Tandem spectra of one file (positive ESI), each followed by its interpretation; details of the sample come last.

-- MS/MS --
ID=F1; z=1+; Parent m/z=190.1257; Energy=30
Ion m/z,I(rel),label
61.011,0.06,C2H5S+ (C7H15NO lost)
130.123,0.98,C7H16NO+ (C2H4S lost)
190.126,1.00,precursor
Interpretation: Likely formula C9H19NOS ([M+H]+, ion C9H20NOS+). Observed at 7.3 min.
Chance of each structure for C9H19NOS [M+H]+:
  N-(2-sulfanylethyl)heptanamide, CCCCCCC(=O)NCCS 0.05
  CC(=O)CCCCCNCCS (in silico) 0.05
  none of these 0.90

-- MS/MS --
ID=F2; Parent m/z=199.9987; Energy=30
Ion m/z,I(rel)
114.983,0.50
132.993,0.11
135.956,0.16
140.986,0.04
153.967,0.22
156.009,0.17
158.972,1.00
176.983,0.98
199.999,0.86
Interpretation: Likely inorganic or metal-containing ion. Observed at 7.3 min.

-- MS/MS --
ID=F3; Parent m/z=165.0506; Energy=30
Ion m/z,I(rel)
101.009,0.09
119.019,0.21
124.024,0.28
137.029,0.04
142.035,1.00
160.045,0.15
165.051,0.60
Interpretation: Reads as magnesium adduct ion (MgC6H9N2O2+). Observed at 7.3 min.

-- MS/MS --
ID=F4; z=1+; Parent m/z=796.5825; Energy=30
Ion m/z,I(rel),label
86.097,0.07,C5H12N+
184.073,1.00,C5H15NO4P+
Interpretation: Best ion formula, uncertain: C45H83NO8P+. Observed at 7.4 min.

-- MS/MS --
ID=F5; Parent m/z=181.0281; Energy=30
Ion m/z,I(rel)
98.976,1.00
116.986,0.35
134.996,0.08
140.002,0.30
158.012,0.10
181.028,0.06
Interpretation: Reads as calcium adduct ion (CaC6H9N2O2+). Observed at 7.4 min.

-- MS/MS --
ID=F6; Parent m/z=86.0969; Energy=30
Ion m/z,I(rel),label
56.050,0.14,C3H6N+ (C2H6 lost)
71.074,1.00,
86.097,0.86,precursor
Interpretation: Best ion formula, uncertain: C5H12N+. Observed at 7.4 min.
Chance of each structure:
  n,n,n-trimethylethenaminium, C=C[N+](C)(C)C as [M]+ 0.17
  diethyl(methanidylidene)azanium, [CH-]=[N+](CC)CC as [M+H]+ 0.07
  N-ethenyl-N-methylethanamine, C=CN(C)CC as [M+H]+ 0.03
  none of these 0.73

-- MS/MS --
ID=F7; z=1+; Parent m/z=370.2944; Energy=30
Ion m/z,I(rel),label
60.081,0.11,C3H10N+
85.029,1.00,C4H5O2+
191.179,0.06,C14H23+ (C7H17NO4 lost)
311.221,0.07,C18H31O4+ (C3H9N lost)
370.295,0.29,precursor
Interpretation: Likely formula C21H40NO4 ([M]+, ion C21H40NO4+). Class: Fatty Acyls. Observed at 7.4 min.

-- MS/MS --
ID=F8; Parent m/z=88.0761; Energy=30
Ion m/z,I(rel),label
59.050,0.78,C3H7O+ (CH3N lost)
69.070,0.13,
69.072,0.10,
70.066,0.28,C4H8N+ (H2O lost)
71.061,0.12,
83.000,0.14,
88.076,1.00,precursor
Interpretation: Best ion formula, uncertain: C4H10NO+. Observed at 7.4 min.

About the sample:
Organism or sample type: Mus musculus
MS platform: Thermo Q Exactive HF-X Orbitrap
Treatment: fasting 18 h
Material: Liver
Genotype: hepatic Pptc7 knockout
Method: HILIC positive mode
Extract: acetonitrile/methanol/water 4/4/2
Run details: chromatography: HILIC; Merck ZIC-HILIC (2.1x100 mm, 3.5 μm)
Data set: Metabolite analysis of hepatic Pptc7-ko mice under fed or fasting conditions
